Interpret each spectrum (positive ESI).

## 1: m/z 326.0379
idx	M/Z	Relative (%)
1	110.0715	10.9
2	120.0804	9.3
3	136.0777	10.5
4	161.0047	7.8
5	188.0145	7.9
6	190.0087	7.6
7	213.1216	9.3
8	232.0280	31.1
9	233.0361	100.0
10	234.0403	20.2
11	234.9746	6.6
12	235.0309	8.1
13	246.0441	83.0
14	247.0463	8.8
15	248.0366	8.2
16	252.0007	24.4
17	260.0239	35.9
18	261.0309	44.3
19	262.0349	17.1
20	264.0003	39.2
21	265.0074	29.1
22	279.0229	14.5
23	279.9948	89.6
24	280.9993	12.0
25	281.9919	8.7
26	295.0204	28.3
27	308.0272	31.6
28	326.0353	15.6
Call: [M+H]+ of C11H11N5O3S2, probably Urothion, CSc1c(C(O)CO)sc2nc3nc(N)[nH]c(=O)c3nc12. RT 102 s.
Peaks: 326.0353 = C11H12N5O3S2+ precursor; 308.0272 = C11H10N5O2S2+ loss of H2O; 295.0204 = C10H9N5O2S2+•; 279.9948 = C9H6N5O2S2+ loss of C2H6O; 279.0229 = C10H9N5OS2+•; 265.0074 = C9H7N5OS2+•; 264.0003 = C9H6N5OS2+ (*c1sc2nc3nc(N)[nH]c(=O)c3nc2c1SC); 261.0309 = C10H7N5O2S+•; 260.0239 = C10H6N5O2S+ loss of CH6OS; 252.0007 = C8H6N5OS2+ loss of C3H6O2; 246.0441 = C10H8N5OS+ loss of CH4O2S; 233.0361 = C9H7N5OS+•; 232.0280 = C9H6N5OS+ loss of C2H6O2S; 120.0804 = C8H10N+; 110.0715 = C5H8N3+
Chance of each structure for C11H11N5O3S2 [M+H]+: 0.77 Urothion, CSc1c(C(O)CO)sc2nc3nc(N)[nH]c(=O)c3nc12; 0.23 other

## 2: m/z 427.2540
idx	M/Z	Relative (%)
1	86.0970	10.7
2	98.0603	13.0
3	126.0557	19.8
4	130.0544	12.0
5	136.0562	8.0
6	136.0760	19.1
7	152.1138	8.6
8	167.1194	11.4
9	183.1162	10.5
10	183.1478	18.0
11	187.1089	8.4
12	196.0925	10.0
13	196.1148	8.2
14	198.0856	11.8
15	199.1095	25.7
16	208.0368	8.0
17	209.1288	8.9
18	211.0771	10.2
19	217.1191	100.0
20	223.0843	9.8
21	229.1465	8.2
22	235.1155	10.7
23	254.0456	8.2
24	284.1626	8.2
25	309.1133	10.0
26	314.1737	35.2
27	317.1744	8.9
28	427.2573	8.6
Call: Tentative composition C20H35N4O6+. RT 88 s.
Peaks: 427.2573 = C20H35N4O6+ precursor; 217.1191 = C9H17N2O4+; 211.0771 = C14H11O2+; 209.1288 = C11H17N2O2+; 199.1095 = C12H13N3+•; 196.0925 = C5H14N3O5+; 187.1089 = C8H15N2O3+; 183.1162 = C14H15+; 136.0760 = C8H10NO+; 126.0557 = C6H8NO2+; 98.0603 = C5H8NO+; 86.0970 = C5H12N+
Chance of each structure for C20H34N4O6 [M+H]+: 0.06 CCC(C)C(N)C(=O)N1CCCC1C(=O)N1CCCC1C(=O)NC(C(=O)O)C(C)O (in silico); 0.05 CC(C)CC(N)C(=O)N1CCCC1C(=O)N1CCCC1C(=O)NC(C(=O)O)C(C)O (in silico); 0.89 other

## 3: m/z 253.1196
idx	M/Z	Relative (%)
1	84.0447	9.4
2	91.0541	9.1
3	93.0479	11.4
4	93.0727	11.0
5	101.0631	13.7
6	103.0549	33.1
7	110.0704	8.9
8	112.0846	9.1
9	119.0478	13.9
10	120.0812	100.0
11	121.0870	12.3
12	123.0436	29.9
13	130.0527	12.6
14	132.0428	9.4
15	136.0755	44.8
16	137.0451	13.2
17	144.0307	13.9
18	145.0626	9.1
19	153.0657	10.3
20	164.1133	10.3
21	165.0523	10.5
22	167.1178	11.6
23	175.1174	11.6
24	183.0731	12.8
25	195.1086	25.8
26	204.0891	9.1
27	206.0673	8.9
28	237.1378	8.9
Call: Fragments with one fitting formula: 120.0812 C8H10N+, 103.0549 C8H7+, 91.0541 C7H7+, 84.0447 C4H6NO+. No confident formula. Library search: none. RT 38 s.

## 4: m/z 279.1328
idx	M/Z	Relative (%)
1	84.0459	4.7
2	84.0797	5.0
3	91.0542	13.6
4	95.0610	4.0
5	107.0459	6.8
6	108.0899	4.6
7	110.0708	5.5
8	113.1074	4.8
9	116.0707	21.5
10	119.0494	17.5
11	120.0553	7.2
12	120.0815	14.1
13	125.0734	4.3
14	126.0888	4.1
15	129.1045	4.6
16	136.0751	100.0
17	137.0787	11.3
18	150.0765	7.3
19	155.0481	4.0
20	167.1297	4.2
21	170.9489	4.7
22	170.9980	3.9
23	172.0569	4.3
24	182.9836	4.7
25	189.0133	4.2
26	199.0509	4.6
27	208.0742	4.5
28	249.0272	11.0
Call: C14H19N2O4+; most likely C14H18N2O4 as [M+H]+. No structure assigned. RT 45 s.
Peaks: 199.0509 = C11H7N2O2+ loss of C3H12O2; 150.0765 = C5H12NO4+ loss of C9H7N; 136.0751 = C8H10NO+ loss of C6H9NO3; 120.0815 = C8H10N+ loss of C6H9NO4; 119.0494 = C8H7O+ loss of C6H12N2O3; 116.0707 = C5H10NO2+ loss of C9H9NO2; 113.1074 = C6H13N2+ loss of C8H6O4; 107.0459 = C2H7N2O3+ loss of C12H12O; 91.0542 = C7H7+ loss of C7H12N2O4; 84.0797 = C5H10N+ loss of C9H9NO4

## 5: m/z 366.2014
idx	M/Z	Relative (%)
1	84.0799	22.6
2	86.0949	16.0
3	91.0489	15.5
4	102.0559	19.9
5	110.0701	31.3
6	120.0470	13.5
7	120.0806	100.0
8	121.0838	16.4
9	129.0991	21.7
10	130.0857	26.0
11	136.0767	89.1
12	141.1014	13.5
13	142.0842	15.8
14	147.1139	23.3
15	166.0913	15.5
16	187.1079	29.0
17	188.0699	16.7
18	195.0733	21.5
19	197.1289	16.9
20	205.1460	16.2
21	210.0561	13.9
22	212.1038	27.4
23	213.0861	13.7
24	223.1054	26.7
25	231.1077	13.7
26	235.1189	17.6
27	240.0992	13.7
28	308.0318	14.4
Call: Tentative composition C18H28N3O5+. RT 101 s.
Peaks: 240.0992 = C10H14N3O4+ loss of C8H14O; 235.1189 = C13H17NO3+•; 213.0861 = C9H13N2O4+ loss of C9H15NO; 212.1038 = C9H14N3O3+ loss of C9H14O2; 205.1460 = C13H19NO+•; 197.1289 = C10H17N2O2+ loss of C8H11NO3; 188.0699 = C11H10NO2+ loss of C7H18N2O3; 187.1079 = C8H15N2O3+ loss of C10H13NO2; 147.1139 = C6H15N2O2+; 141.1014 = C7H13N2O+; 136.0767 = C8H10NO+; 130.0857 = C6H12NO2+; 120.0806 = C8H10N+; 102.0559 = C4H8NO2+; 84.0799 = C5H10N+

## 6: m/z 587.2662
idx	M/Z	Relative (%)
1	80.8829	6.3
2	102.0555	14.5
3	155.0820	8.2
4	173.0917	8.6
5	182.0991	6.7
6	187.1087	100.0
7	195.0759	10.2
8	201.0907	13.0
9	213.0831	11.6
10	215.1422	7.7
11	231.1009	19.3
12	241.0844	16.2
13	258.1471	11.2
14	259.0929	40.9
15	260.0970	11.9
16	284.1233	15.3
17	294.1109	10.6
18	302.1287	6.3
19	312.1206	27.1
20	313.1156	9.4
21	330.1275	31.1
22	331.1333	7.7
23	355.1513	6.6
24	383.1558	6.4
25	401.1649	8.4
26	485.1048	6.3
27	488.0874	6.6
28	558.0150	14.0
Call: C24H39N6O11+; most likely C24H38N6O11 as [M+H]+. No structure assigned. RT 45 s.
Peaks: 355.1513 = C16H23N2O7+; 313.1156 = C12H17N4O6+; 284.1233 = C12H18N3O5+; 231.1009 = C14H15O3+; 213.0831 = C4H13N4O6+; 201.0907 = C13H13O2+; 195.0759 = C9H11N2O3+; 187.1087 = C8H15N2O3+; 173.0917 = C7H13N2O3+; 155.0820 = C7H11N2O2+; 102.0555 = C4H8NO2+
Chance of each structure for C24H38N6O11 [M+H]+: 0.20 CC(NC(=O)C1CCCN1C(=O)C(C)NC(=O)C(C)NC(=O)C(CCC(=O)O)NC(=O)C(N)CCC(=O)O)C(=O)O (in silico); 0.80 other

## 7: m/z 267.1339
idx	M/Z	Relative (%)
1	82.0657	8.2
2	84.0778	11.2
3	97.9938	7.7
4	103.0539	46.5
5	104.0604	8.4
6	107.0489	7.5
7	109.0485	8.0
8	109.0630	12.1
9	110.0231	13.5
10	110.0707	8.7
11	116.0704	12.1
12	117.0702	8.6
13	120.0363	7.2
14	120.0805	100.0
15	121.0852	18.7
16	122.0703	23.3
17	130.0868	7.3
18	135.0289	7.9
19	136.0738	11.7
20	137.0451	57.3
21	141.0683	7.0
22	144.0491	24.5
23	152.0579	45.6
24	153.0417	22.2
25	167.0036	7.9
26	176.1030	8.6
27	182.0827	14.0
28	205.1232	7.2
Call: C13H19N2O4+; most likely C13H18N2O4 as [M+H]+. No structure assigned. RT 35 s.
Peaks: 182.0827 = C9H12NO3+ loss of C4H7NO; 153.0417 = C7H7NO3+•; 152.0579 = C7H8N2O2+•; 130.0868 = C6H12NO2+ loss of C7H7NO2; 120.0805 = C8H10N+ loss of C5H9NO4; 117.0702 = C9H9+ loss of C4H10N2O4; 116.0704 = C5H10NO2+ loss of C8H9NO2; 110.0231 = C5H4NO2+ loss of C8H15NO2; 109.0485 = C3H9O4+ loss of C10H10N2; 107.0489 = C7H7O+ loss of C6H12N2O3; 103.0539 = C8H7+ loss of C5H12N2O4; 82.0657 = C5H8N+ loss of C8H11NO4

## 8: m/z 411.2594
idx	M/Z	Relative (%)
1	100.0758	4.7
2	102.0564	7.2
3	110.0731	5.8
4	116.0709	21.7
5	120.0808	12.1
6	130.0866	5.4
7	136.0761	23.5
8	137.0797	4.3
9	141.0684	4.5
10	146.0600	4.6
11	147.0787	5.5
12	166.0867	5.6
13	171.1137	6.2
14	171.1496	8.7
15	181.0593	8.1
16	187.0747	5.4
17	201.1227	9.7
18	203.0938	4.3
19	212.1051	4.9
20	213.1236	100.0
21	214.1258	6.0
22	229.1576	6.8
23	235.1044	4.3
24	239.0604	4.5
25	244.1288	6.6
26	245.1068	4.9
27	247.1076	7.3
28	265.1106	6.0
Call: [M+H]+ of C20H34N4O5; a weak lead is CC(C)C(N)C(=O)NC(C(=O)N1CCCC1C(=O)N1CCCC1C(=O)O)C(C)C or something close to it. A better scan would help confirm this. RT 101 s.
Peaks: 244.1288 = C10H18N3O4+ loss of C10H17NO; 235.1044 = C7H15N4O5+ loss of C13H20; 213.1236 = C10H17N2O3+ loss of C10H18N2O2; 203.0938 = C10H11N4O+; 201.1227 = C9H17N2O3+; 187.0747 = C12H11O2+; 171.1496 = C9H19N2O+; 171.1137 = C8H15N2O2+; 166.0867 = C9H12NO2+; 146.0600 = C9H8NO+; 136.0761 = C8H10NO+; 130.0866 = C6H12NO2+; 120.0808 = C8H10N+; 116.0709 = C5H10NO2+; 100.0758 = C5H10NO+
Chance of each structure for C20H34N4O5 [M+H]+: 0.58 CC(C)C(N)C(=O)NC(C(=O)N1CCCC1C(=O)N1CCCC1C(=O)O)C(C)C; 0.42 other

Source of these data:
Source: Mus musculus
Mass spectrometer: impact
Study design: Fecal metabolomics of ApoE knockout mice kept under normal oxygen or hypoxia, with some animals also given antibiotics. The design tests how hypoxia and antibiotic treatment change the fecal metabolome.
Material: feces
Genotype: ApoE knockout
Dataset: ApoE-Knockout Mice Hypoxia Antibiotics
MassIVE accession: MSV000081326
